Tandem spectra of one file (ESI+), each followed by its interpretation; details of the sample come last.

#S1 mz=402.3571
402.357 <1000> <precursor>, 283.262 <483> <C18H35O2+>, 284.269 <340>, 124.088 <267>, 285.271 <261>, 284.235 <193>, 298.298 <140>, 300.170 <135>,
359.849 <66>
ID: Tentatively 2-hexadecanoyloxyethyl-bis(2-hydroxyethyl)-methylazanium, CCCCCCCCCCCCCCCC(=O)OCC[N+](C)(CCO)CCO or a related isomer (C23H48NO4, [M]+). A better scan would help confirm this. Elutes at 6.3 min.
Ranked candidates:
  2-hexadecanoyloxyethyl-bis(2-hydroxyethyl)-methylazanium, CCCCCCCCCCCCCCCC(=O)OCC[N+](C)(CCO)CCO as [M]+, p=0.64
  2-[2-[2-(methylamino)ethoxy]ethoxy]ethyl hexadecanoate, CCCCCCCCCCCCCCCC(=O)OCCOCCOCCNC as [M+H]+, p=0.03
  other, p=0.33

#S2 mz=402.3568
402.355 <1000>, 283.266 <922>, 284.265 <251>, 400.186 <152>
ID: Composition C23H48NO4+; not identified further. A better scan would help confirm this. Some main peaks are unassigned, so the spectrum may be mixed. Elutes at 6.3 min.

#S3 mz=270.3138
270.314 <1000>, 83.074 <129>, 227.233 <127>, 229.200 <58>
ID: Ion formula probably C18H40N+. Elutes at 6.8 min.

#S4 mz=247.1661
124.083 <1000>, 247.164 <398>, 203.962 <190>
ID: Ion formula probably C12H19N6+. A better scan would help confirm this. Some main peaks are unassigned, so the spectrum may be mixed. Elutes at 6.4 min.

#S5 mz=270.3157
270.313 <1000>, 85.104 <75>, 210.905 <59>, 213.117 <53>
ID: Ion formula probably C18H40N+. Elutes at 6.8 min.

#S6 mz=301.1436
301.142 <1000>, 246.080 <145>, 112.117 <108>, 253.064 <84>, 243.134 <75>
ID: Ion formula probably C16H22NaO4+. A better scan would help confirm this. Elutes at 6.3 min.

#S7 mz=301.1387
301.142 <1000> <precursor>, 113.061 <151> <C6H9O2+>, 163.110 <129>, 267.233 <63>
ID: Ion formula probably C16H22NaO4+. A better scan would help confirm this. Elutes at 6.3 min.
Ranked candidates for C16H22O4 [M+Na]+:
  Dibutyl phthalate, CCCCOC(=O)c1ccccc1C(=O)OCCCC, p=0.33
  other, p=0.67

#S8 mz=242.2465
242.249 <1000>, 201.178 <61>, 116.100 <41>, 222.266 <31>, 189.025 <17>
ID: Composition C15H32NO+; not identified further. A better scan would help confirm this. Elutes at 6.6 min.

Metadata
Organism or sample type: Staphylococcus aureus
Mass spectrometer: maXis
Preparation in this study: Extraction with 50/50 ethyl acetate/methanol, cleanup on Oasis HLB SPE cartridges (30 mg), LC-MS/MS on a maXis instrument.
Clinical group: atopic dermatitis
Extract: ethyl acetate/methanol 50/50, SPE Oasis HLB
Material: bacterial isolate extract
Dataset: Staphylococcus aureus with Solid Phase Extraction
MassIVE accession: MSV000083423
